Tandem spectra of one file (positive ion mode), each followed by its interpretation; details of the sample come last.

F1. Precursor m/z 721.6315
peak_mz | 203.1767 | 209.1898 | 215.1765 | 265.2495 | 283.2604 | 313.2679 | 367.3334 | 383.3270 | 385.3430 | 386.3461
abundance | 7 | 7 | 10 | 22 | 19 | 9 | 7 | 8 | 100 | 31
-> Tentative composition C45H85O6+. A better scan would help confirm this. (p = 0.78). RT = 7.5 min.
Peaks: 385.3430 = C27H45O+; 383.3270 = C27H43O+; 367.3334 = C27H43+; 283.2604 = C18H35O2+; 265.2495 = C18H33O+; 215.1765 = C16H23+; 209.1898 = C14H25O+; 203.1767 = C15H23+

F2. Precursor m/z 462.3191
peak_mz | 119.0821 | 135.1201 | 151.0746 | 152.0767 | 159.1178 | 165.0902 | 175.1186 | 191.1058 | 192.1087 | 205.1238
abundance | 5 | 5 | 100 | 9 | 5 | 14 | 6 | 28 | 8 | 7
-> Tentative composition C27H44NO5+. (p = 0.79). RT = 7.2 min.
Peaks: 191.1058 = C12H15O2+; 165.0902 = C10H13O2+; 151.0746 = C9H11O2+

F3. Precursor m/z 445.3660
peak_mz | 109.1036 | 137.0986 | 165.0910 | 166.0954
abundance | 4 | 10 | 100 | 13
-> Likely formula C29H48O3 ([M+H]+, ion C29H49O3+). A better scan would help confirm this. (p = 0.70). RT = 7.7 min.
Peaks: 165.0910 = C10H13O2+

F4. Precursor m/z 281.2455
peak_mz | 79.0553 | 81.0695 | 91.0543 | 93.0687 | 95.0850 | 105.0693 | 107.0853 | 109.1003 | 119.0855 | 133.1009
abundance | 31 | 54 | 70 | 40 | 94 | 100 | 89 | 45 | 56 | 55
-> Tentatively the lipid FA 18:2 (C18H32O2, [M+H]+). (p = 0.57). RT = 7.1 min.
Peaks: 133.1009 = C10H13+; 119.0855 = C9H11+; 109.1003 = C8H13+; 107.0853 = C8H11+; 105.0693 = C8H9+; 95.0850 = C7H11+; 93.0687 = C7H9+; 91.0543 = C7H7+; 81.0695 = C6H9+

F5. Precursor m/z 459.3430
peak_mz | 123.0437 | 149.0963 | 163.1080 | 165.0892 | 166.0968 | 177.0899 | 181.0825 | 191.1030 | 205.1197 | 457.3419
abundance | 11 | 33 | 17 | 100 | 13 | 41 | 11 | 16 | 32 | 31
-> Tentative composition C29H47O4+. Likely class: Prenol lipids. (p = 0.80). RT = 8.5 min.
Peaks: 205.1197 = C13H17O2+; 177.0899 = C11H13O2+; 165.0892 = C10H13O2+; 149.0963 = C10H13O+; 123.0437 = C7H7O2+

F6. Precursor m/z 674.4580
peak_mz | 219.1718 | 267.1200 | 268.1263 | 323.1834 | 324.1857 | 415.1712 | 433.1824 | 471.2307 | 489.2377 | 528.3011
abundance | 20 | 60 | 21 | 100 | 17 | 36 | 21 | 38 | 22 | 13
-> Likely CC(C)(C)c1cc(CCC(=O)OCC(CO)(CO)COC(=O)CCc2cc(C(C)(C)C)c(O)c(C(C)(C)C)c2)cc(C(C)(C)C)c1O (C39H60O8, [M+NH4]+). (p = 0.75). RT = 8.4 min.
Ranked candidates for C39H60O8 [M+NH4]+: CC(C)(C)c1cc(CCC(=O)OCC(CO)(CO)COC(=O)CCc2cc(C(C)(C)C)c(O)c(C(C)(C)C)c2)cc(C(C)(C)C)c1O (75%); something else (25%)
Peaks: 433.1824 = C23H29O8+; 323.1834 = C18H27O5+; 267.1200 = C14H19O5+; 219.1718 = C15H23O+

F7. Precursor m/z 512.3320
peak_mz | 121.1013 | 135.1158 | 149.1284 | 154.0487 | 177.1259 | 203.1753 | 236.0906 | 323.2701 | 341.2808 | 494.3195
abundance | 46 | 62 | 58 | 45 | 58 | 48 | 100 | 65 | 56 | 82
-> Tentative composition C31H46NO5+. A better scan would help confirm this. (p = 0.77). RT = 7.4 min.
Peaks: 341.2808 = C24H37O+; 323.2701 = C24H35+; 236.0906 = C12H14NO4+; 177.1259 = C12H17O+; 154.0487 = C7H8NO3+; 135.1158 = C10H15+; 121.1013 = C9H13+

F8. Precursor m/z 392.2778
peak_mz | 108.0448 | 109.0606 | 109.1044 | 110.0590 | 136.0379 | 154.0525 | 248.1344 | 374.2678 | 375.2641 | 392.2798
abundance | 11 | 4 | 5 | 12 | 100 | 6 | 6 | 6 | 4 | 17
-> [M+H]+ of C23H37NO4; probably 5-(hexadecanoylamino)-2-hydroxybenzoic acid, CCCCCCCCCCCCCCCC(=O)Nc1ccc(O)c(C(=O)O)c1 or a near isomer. Likely class: Benzene and substituted derivatives. (p = 0.72). RT = 8.7 min.
Ranked candidates for C23H37NO4 [M+H]+: 5-(hexadecanoylamino)-2-hydroxybenzoic acid, CCCCCCCCCCCCCCCC(=O)Nc1ccc(O)c(C(=O)O)c1 (72%); something else (28%)
Peaks: 392.2798 = C23H38NO4+ precursor; 374.2678 = C23H36NO3+; 136.0379 = C7H6NO2+; 110.0590 = C6H8NO+; 108.0448 = C6H6NO+

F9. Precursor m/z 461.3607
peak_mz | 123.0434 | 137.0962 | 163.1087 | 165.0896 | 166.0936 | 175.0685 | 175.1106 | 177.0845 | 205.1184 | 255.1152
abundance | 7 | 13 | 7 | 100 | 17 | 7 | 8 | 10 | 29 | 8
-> Likely formula C29H48O4 ([M+H]+, ion C29H49O4+). Likely class: Prenol lipids. (p = 0.72). RT = 7.6 min.
Ranked candidates for C29H48O4 [M+H]+: 13'-carboxy-alpha-tocopherol, Cc1c(C)c2c(c(C)c1O)CCC(C)(CCCC(C)CCCC(C)CCCC(C)C(=O)O)O2 (44%); something else (56%)
Peaks: 175.1106 = C12H15O+; 165.0896 = C10H13O2+; 137.0962 = C9H13O+; 123.0434 = C7H7O2+

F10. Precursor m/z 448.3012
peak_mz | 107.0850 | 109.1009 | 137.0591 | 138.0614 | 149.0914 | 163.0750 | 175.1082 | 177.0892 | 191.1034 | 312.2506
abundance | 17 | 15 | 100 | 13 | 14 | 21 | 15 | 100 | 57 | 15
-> Tentative composition C26H42NO5+. (p = 0.52). RT = 6.9 min.
Peaks: 312.2506 = C18H34NO3+; 177.0892 = C11H13O2+; 163.0750 = C10H11O2+; 137.0591 = C8H9O2+; 109.1009 = C8H13+; 107.0850 = C8H11+

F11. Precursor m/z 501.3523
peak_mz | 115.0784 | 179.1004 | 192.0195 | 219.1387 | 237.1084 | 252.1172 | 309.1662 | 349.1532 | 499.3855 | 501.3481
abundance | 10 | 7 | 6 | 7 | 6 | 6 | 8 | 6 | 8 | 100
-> Composition C29H50NaO5+; not identified further. This ion alone may not settle the call. RT = 7.6 min

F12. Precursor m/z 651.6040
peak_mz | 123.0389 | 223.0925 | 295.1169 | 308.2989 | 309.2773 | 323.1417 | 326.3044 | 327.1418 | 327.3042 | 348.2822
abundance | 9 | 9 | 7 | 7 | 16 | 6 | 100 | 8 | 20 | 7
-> The ion at 326.3044 would be the monomer if this is a proton-bound dimer. No formula scored well. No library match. RT = 8.0 min

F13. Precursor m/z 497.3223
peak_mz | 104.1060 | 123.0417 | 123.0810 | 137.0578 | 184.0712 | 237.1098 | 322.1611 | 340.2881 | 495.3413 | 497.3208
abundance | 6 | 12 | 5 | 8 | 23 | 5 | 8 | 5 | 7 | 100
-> Low-mass fragments fit 123.0810 C8H11O+, 104.1060 C5H14NO+. Often a marker: 104.1060 (choline); isomers are possible. No formula scored well. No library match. RT = 7.0 min

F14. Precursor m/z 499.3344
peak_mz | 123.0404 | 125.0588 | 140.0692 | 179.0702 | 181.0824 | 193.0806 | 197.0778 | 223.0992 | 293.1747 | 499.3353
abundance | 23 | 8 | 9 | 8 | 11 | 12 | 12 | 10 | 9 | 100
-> No formula scored well. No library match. RT = 8.5 min

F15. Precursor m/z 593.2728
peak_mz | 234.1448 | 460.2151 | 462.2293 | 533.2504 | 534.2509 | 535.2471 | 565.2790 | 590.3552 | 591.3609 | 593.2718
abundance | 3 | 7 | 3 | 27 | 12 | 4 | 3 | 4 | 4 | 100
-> Mass differences fit CO to 565.2790, C2H4O2 to 533.2504. No formula scored well. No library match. RT = 8.8 min

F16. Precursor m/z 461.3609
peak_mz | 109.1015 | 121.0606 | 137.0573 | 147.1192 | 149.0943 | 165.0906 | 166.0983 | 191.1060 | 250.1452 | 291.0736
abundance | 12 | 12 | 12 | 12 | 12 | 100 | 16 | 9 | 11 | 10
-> Likely formula C29H48O4 ([M+H]+, ion C29H49O4+). Likely class: Prenol lipids. (p = 0.79). RT = 9.1 min.
Ranked candidates for C29H48O4 [M+H]+: 13'-carboxy-alpha-tocopherol, Cc1c(C)c2c(c(C)c1O)CCC(C)(CCCC(C)CCCC(C)CCCC(C)C(=O)O)O2 (40%); something else (60%)
Peaks: 191.1060 = C12H15O2+; 165.0906 = C10H13O2+; 149.0943 = C10H13O+; 109.1015 = C8H13+

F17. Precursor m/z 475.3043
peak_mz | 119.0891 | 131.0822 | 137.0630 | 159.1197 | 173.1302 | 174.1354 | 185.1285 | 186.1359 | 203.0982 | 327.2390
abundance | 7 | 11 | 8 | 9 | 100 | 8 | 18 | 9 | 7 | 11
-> Tentative composition C28H43O6+. A better scan would help confirm this. (p = 0.77). RT = 8.2 min.
Ranked candidates for C28H42O6 [M+H]+: C=C1CC23CC1CCC2C1(C)CCC(OC(=O)CC)C(C)(COC(C)=O)C1CC3OC(=O)CC (15%); something else (85%)
Peaks: 173.1302 = C13H17+

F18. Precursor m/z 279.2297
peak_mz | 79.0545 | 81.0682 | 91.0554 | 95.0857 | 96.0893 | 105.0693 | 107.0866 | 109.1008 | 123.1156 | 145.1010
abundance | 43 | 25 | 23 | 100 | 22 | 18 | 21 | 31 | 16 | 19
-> Likely the lipid FA 18:3 (C18H30O2, [M+H]+). (p = 0.71). RT = 6.7 min.
Peaks: 145.1010 = C11H13+; 123.1156 = C9H15+; 109.1008 = C8H13+; 105.0693 = C8H9+; 95.0857 = C7H11+; 81.0682 = C6H9+; 79.0545 = C6H7+

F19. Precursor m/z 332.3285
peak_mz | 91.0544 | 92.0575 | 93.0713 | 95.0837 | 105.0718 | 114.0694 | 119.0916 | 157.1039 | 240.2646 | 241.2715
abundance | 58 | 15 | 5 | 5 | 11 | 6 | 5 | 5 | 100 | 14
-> Composition C23H42N+; not identified further. A better scan would help confirm this. Some main peaks are unassigned, so the spectrum may be mixed. RT = 7.8 min

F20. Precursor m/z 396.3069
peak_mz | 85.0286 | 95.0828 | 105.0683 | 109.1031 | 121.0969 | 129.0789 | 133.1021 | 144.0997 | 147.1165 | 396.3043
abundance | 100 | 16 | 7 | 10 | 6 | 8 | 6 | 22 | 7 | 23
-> Composition C23H42NO4+; not identified further. A better scan would help confirm this. (p = 0.96). RT = 6.5 min.
Peaks: 396.3043 = C23H42NO4+ precursor; 147.1165 = C11H15+; 105.0683 = C8H9+; 85.0286 = C4H5O2+

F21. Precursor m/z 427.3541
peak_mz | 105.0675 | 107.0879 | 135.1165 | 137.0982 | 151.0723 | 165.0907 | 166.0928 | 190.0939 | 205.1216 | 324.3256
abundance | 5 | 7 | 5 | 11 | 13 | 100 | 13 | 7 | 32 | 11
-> Likely formula C29H46O2 ([M+H]+, ion C29H47O2+). Likely class: Prenol lipids. (p = 0.77). RT = 7.4 min.
Peaks: 205.1216 = C13H17O2+; 165.0907 = C10H13O2+; 135.1165 = C10H15+

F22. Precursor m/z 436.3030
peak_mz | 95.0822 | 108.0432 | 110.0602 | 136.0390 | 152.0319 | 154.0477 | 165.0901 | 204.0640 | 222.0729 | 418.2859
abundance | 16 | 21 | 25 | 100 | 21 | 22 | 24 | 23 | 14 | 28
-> Tentative composition C25H42NO5+. (p = 0.85). RT = 7.5 min.
Peaks: 204.0640 = C11H10NO3+; 165.0901 = C10H13O2+; 154.0477 = C7H8NO3+; 136.0390 = C7H6NO2+; 110.0602 = C6H8NO+; 108.0432 = C6H6NO+

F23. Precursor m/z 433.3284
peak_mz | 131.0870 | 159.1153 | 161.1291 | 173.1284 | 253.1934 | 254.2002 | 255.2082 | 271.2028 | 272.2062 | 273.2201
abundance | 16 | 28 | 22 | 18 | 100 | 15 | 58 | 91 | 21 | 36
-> Likely formula C27H44O4 ([M+H]+, ion C27H45O4+). (p = 0.81). RT = 7.3 min.
Peaks: 273.2201 = C19H29O+; 271.2028 = C19H27O+; 255.2082 = C19H27+; 159.1153 = C12H15+

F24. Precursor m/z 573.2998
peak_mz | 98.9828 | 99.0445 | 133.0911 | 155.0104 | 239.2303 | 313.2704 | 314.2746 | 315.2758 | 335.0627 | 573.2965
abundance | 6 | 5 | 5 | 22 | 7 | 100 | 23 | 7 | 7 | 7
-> Likely the lipid LPI 16:0 (C25H49O12P, [M+H]+). (p = 0.85). RT = 6.5 min.
Peaks: 573.2965 = C25H50O12P+ precursor; 313.2704 = C19H37O3+; 155.0104 = C3H8O5P+; 99.0445 = C5H7O2+; 98.9828 = H4O4P+

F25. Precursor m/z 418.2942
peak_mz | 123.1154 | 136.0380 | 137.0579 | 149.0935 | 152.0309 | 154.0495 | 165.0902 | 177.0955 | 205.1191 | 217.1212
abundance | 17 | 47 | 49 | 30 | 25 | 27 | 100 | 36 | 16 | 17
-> Tentative composition C25H40NO4+. (p = 0.84). RT = 7.5 min.
Peaks: 217.1212 = C14H17O2+; 165.0902 = C10H13O2+; 154.0495 = C7H8NO3+; 137.0579 = C8H9O2+; 136.0380 = C7H6NO2+; 123.1154 = C9H15+

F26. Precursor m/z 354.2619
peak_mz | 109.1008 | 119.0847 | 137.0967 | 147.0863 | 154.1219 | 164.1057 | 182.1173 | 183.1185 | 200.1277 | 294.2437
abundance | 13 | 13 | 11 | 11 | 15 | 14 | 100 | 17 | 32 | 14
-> Likely formula C20H35NO4 ([M+H]+, ion C20H36NO4+). (p = 0.82). RT = 6.9 min.
Peaks: 294.2437 = C18H32NO2+; 200.1277 = C10H18NO3+; 182.1173 = C10H16NO2+; 164.1057 = C10H14NO+; 154.1219 = C9H16NO+; 137.0967 = C9H13O+; 119.0847 = C9H11+; 109.1008 = C8H13+

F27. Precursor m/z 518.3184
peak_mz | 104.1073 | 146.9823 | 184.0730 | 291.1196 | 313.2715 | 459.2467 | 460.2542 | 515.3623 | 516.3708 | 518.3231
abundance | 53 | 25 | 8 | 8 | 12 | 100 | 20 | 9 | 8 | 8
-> Likely the lipid LPC 16:0 (C24H50NO7P, [M+Na]+). (p = 0.89). RT = 6.7 min.
Peaks: 518.3231 = C24H50NNaO7P+ precursor; 459.2467 = C21H41NaO7P+; 313.2715 = C19H37O3+; 104.1073 = C5H14NO+

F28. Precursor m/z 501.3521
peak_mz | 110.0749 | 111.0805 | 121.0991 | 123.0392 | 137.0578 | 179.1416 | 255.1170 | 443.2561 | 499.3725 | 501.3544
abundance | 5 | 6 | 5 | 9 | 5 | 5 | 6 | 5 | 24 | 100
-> Tentative composition C29H50NaO5+. This ion alone may not settle the call. RT = 7.0 min

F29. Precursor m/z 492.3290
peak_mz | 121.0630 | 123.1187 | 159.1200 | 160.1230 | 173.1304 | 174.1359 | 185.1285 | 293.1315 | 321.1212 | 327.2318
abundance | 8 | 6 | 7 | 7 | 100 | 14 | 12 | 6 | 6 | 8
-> Tentative composition C28H46NO6+. (p = 0.74). RT = 8.2 min.
Peaks: 327.2318 = C22H31O2+; 173.1304 = C13H17+; 121.0630 = C8H9O+

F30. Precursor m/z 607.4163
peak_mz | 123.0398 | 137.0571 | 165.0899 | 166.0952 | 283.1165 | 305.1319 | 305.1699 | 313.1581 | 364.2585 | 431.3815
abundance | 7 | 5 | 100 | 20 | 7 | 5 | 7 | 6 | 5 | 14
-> Tentative composition C35H59O8+. Likely class: Prenol lipids. (p = 0.79). RT = 8.0 min.
Peaks: 313.1581 = C23H21O+; 283.1165 = C14H19O6+; 165.0899 = C10H13O2+

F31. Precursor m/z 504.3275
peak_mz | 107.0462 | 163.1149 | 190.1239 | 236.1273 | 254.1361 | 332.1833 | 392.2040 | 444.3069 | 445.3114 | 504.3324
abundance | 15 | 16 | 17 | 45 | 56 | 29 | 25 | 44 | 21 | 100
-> Mass differences fit C2H4O2 to 444.3069. No formula scored well. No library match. RT = 8.7 min

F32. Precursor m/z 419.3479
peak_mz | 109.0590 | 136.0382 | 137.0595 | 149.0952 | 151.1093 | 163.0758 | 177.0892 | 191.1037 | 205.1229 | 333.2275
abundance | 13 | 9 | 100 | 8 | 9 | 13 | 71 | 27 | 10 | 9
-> Likely formula C27H46O3 ([M+H]+, ion C27H47O3+). Likely class: Prenol lipids. (p = 0.89). RT = 8.9 min.
Ranked candidates for C27H46O3 [M+H]+: Cc1cc(O)cc2c1OC(C)(CCCC(C)CCCC(C)CCCC(C)CO)CC2 (49%); something else (51%)
Peaks: 205.1229 = C13H17O2+; 177.0892 = C11H13O2+; 163.0758 = C10H11O2+; 149.0952 = C10H13O+; 137.0595 = C8H9O2+

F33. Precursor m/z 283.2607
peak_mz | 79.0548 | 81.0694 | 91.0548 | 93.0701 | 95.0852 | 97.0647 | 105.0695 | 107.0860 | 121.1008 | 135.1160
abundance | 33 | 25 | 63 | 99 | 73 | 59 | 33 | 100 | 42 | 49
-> Likely formula C18H34O2 ([M+H]+, ion C18H35O2+). (p = 0.85). RT = 7.5 min.
Peaks: 135.1160 = C10H15+; 121.1008 = C9H13+; 107.0860 = C8H11+; 105.0695 = C8H9+; 97.0647 = C6H9O+; 95.0852 = C7H11+; 93.0701 = C7H9+; 91.0548 = C7H7+; 81.0694 = C6H9+; 79.0548 = C6H7+

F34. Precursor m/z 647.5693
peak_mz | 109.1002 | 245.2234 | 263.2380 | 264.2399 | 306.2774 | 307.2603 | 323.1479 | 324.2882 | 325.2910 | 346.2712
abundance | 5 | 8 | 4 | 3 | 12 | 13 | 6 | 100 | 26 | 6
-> Tentative composition C40H75N2O4+. (p = 0.62). RT = 7.5 min.
Peaks: 346.2712 = C22H36NO2+; 324.2882 = C20H38NO2+; 306.2774 = C20H36NO+; 245.2234 = C18H29+; 109.1002 = C8H13+

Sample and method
The study covers: Homo sapiens, Bacteria
Instrument: Orbitrap Fusion
Study design: Fecal samples from patients with ulcerative colitis of varying endoscopic severity were profiled by metabolomics and TMT metaproteomics. The design compares severity groups (UC 1 to 5) based on clinical endoscopic scores.
Preparation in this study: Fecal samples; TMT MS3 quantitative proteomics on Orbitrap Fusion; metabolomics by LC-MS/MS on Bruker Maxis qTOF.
Project: UC Severity Multiomics MSV000082094
